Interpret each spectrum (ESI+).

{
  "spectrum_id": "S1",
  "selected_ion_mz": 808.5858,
  "data": [[86.0975, 46, "C5H12N+"], [146.9829, 979, "C2H5NaO4P+"], [164.9960, 59], [184.0744, 879], [185.0763, 55], [265.2554, 64], [603.5340, 266], [604.5303, 105], [605.5449, 47], [625.5188, 466], [626.5201, 187], [629.5445, 47], [749.5083, 552, "C41H75NaO8P+ (C3H9N lost)"], [750.5119, 313, "C41H76NaO8P+•"], [751.5044, 61], [806.5589, 47], [808.5828, 999, "C44H84NNaO8P+ (precursor)"]]
}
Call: Tentative composition C44H84NNaO8P+. A better scan would help confirm this. Retention time: 8.4 min.

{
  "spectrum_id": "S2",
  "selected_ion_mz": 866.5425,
  "data": [[146.9827, 157], [184.0745, 999], [603.5324, 150, "C39H71O4+"], [604.5349, 113], [625.5210, 97], [683.5933, 103], [684.6006, 49], [685.6107, 62], [749.5104, 169, "C42H71NO10+•"], [750.5165, 121], [808.5839, 545], [809.5905, 318], [810.5892, 86], [811.5999, 57], [866.5466, 87, "C43H81NO14P+ (precursor)"]]
}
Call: Tentative composition C43H81NO14P+. This ion alone may not settle the call. Retention time: 9.2 min.

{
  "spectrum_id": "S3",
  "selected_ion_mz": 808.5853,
  "data": [[146.9833, 300, "C4H4O4P+"], [184.0746, 999], [603.5320, 73], [625.5195, 168], [626.5226, 92], [749.5090, 193, "C41H75NaO8P+ (C3H9N lost)"], [750.5127, 79], [808.5833, 335, "C44H84NNaO8P+ (precursor)"]]
}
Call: Tentative composition C44H84NNaO8P+. Likely class: Glycerophospholipids. A better scan would help confirm this. Retention time: 9.5 min.

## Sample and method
Instrument: maXis
Method: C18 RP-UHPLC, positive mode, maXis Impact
Run type: blank
Project: GFOP - Food - Plate20 fruit/veg
